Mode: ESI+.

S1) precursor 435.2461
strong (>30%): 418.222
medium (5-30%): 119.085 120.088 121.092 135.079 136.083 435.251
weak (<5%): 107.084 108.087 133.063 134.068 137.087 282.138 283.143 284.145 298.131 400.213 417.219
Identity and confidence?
Fragments with one fitting formula: 119.085 C9H11+. Candidate ion formulas, none certain: C21H36N2NaO6+ 0.23. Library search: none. Retention 45 s.

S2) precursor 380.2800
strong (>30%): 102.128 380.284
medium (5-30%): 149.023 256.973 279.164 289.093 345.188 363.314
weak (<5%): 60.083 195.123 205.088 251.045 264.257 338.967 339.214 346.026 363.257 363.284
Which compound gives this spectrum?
Fragments with one fitting formula: 102.128 C6H16N+. Candidate ion formulas, none certain: C22H38NO4+ 0.20. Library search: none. Retention 66 s.

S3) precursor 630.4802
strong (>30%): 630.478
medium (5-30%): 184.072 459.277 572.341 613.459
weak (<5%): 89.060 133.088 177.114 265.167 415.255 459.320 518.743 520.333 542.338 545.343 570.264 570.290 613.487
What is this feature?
Likely formula C31H64O11 ([M+NH4]+, ion C31H68NO11+). Retention 78 s.

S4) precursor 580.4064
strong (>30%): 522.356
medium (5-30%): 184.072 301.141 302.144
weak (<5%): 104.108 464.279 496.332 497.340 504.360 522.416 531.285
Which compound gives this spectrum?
Ion formula probably C27H59NNaO10+. Another ion of the same compound would help confirm this. Retention 96 s.

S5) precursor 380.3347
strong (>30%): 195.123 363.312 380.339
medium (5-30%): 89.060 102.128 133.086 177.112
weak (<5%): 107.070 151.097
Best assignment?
[M+NH4]+ of C20H42O5; probably 3,6,9,12-Tetraoxatetracosan-1-ol, CCCCCCCCCCCCOCCOCCOCCOCCO or a near isomer. Likely class: Organooxygen compounds. Confidence 0.79. Retention 106 s.
Annotated peaks: 151.097 = C6H15O4+ | 195.123 = C8H19O5+ | 363.312 = C20H43O5+ | 380.339 = precursor
Candidates for C20H42O5 [M+NH4]+, with the chance of each: 0.79 3,6,9,12-Tetraoxatetracosan-1-ol, CCCCCCCCCCCCOCCOCCOCCOCCO | 0.04 2-[2-[2-[2-(3-methylundecoxy)ethoxy]ethoxy]ethoxy]ethanol, CCCCCCCCC(C)CCOCCOCCOCCOCCO | 0.17 none of these

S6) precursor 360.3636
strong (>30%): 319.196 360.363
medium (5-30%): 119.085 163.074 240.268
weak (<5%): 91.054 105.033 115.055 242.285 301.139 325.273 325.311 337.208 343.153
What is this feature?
Ion formula probably C25H46N+. Retention 111 s.

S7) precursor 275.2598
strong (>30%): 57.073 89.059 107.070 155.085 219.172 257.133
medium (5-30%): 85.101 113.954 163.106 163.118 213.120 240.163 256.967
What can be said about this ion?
Fragments with one fitting formula: 107.070 C4H11O3+, 85.101 C6H13+. No formula scored well. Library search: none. Retention 113 s.

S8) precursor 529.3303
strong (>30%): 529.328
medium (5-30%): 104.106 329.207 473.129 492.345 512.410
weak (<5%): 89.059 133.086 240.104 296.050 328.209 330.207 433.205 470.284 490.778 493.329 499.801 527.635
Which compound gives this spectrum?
Fragments with one fitting formula: 133.086 C6H13O3+, 104.106 C5H14NO+, 89.059 C4H9O2+. No formula scored well. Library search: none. Retention 118 s.

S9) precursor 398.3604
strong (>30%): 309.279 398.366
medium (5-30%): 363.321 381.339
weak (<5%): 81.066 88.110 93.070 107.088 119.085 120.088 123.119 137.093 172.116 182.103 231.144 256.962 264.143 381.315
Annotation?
Losses from the precursor: H2O + NH3 to 363.321. Fragments with one fitting formula: 119.085 C9H11+. No formula scored well. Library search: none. Retention 121 s.

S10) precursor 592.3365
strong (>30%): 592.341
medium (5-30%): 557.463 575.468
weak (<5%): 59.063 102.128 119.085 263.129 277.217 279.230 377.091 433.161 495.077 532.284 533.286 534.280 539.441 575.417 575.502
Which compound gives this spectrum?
Fragments with one fitting formula: 119.085 C9H11+, 102.128 C6H16N+. No formula scored well. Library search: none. Retention 127 s.

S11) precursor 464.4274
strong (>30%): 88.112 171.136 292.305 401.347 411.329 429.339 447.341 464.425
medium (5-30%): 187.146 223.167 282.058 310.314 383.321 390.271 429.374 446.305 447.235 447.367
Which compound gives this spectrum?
Fragments with one fitting formula: 88.112 C5H14N+. No formula scored well. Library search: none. Retention 132 s.

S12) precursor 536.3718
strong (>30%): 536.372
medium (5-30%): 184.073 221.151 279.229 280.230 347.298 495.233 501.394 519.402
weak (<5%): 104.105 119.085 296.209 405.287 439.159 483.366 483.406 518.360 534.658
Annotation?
Composition C27H55NO7P+; not identified further. This scan alone may not settle the call. Retention 132 s.

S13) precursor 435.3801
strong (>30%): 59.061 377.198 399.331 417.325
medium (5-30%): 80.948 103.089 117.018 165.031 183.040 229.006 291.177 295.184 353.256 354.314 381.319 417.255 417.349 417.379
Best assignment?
Ion formula probably C23H51N2O5+. Another ion of the same compound would help confirm this. Retention 135 s.

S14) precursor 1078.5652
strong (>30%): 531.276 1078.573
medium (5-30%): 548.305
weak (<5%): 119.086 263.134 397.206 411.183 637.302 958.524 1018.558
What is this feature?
Ion formula probably C66H80NO12+. Another ion of the same compound would help confirm this. Some main peaks are unassigned, so the spectrum may be mixed. Retention 158 s.

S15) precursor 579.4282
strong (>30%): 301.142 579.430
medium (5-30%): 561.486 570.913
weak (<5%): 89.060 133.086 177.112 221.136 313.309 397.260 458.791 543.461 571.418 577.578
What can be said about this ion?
Candidate ion formulas, none certain: C34H59O7+ 0.46. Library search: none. Retention 165 s.

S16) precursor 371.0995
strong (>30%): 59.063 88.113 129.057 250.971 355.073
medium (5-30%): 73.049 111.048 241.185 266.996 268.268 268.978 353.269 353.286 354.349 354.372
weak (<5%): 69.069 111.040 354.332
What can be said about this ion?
Likely siloxane background ion. Confidence 0.95. Retention 175 s.

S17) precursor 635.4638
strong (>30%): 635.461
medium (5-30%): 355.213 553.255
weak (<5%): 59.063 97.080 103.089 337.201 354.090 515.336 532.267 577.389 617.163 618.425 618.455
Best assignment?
Ion formula probably C36H68KO6+. Another ion of the same compound would help confirm this. Retention 176 s.

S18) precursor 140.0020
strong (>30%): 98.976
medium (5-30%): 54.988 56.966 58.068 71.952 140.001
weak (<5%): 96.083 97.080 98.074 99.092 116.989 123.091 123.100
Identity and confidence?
Likely inorganic or metal-containing ion. Confidence 0.80. Retention 177 s.

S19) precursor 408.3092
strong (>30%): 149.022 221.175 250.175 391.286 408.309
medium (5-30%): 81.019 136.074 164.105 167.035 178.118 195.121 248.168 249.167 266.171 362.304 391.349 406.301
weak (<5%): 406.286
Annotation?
Composition C24H42NO4+; not identified further. Retention 180 s.

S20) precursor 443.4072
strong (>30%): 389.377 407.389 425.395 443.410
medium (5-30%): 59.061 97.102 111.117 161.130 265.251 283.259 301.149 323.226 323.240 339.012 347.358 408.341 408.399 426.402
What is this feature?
Likely formula C27H54O4 ([M+H]+, ion C27H55O4+). This scan alone may not settle the call. Confidence 0.88. Retention 180 s.
Annotated peaks: 97.102 = C7H13+ | 111.117 = C8H15+ | 389.377 = C27H49O+ | 407.389 = C27H51O2+ | 425.395 = C27H53O3+ | 443.410 = precursor
Candidates for C27H54O4 [M+H]+, with the chance of each: 0.17 17,20-dihydroxyheptacosanoic acid, CCCCCCCC(O)CCC(O)CCCCCCCCCCCCCCCC(=O)O | 0.07 10,13-dihydroxyheptacosanoic acid, CCCCCCCCCCCCCCC(O)CCC(O)CCCCCCCCC(=O)O | 0.05 18,21-dihydroxyheptacosanoic acid, CCCCCCC(O)CCC(O)CCCCCCCCCCCCCCCCC(=O)O | 0.04 16,19-dihydroxyheptacosanoic acid, CCCCCCCCC(O)CCC(O)CCCCCCCCCCCCCCC(=O)O | 0.67 none of these

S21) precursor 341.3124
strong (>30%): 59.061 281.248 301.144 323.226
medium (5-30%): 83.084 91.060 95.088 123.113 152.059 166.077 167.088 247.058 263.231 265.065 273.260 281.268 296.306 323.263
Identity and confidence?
Fragments with one fitting formula: 83.084 C6H11+, 59.061 C2H7N2+. No formula scored well. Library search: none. Retention 185 s.

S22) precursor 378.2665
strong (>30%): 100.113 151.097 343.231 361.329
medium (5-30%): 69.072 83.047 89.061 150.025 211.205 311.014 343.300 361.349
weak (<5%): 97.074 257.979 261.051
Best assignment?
Fragments with one fitting formula: 100.113 C6H14N+, 89.061 C4H9O2+. No formula scored well. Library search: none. Retention 188 s.

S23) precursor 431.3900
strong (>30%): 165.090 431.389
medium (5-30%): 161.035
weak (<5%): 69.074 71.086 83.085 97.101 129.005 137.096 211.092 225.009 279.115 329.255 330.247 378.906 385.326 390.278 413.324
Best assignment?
Candidate ion formulas, none certain: C29H51O2+ 0.60. Top candidate: [M+H]+ of C29H50O2. Under C29H51O2+: peaks explained: 165.090 C10H13O2+, 137.096 C9H13O+. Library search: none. Retention 193 s.

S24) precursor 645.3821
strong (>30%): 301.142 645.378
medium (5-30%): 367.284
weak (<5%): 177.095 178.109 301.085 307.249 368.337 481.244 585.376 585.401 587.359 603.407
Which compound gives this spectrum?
Ion formula probably C35H58KO8+. Another ion of the same compound would help confirm this. Confidence 0.51. Retention 193 s.
Annotated peaks: 367.284 = C22H39O4+ | 645.378 = precursor

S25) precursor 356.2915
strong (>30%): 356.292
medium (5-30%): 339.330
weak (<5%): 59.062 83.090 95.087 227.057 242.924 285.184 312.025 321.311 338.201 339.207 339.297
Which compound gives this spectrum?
Ion formula probably C22H39NNaO+. Another ion of the same compound would help confirm this. Retention 195 s.

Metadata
Organism listed for the study: Homo sapiens
This injection: method: reversed-phase LC-MS QTOF positive mode; neuropathy: Neuropathy; clinical group: Pre-diabetic
Data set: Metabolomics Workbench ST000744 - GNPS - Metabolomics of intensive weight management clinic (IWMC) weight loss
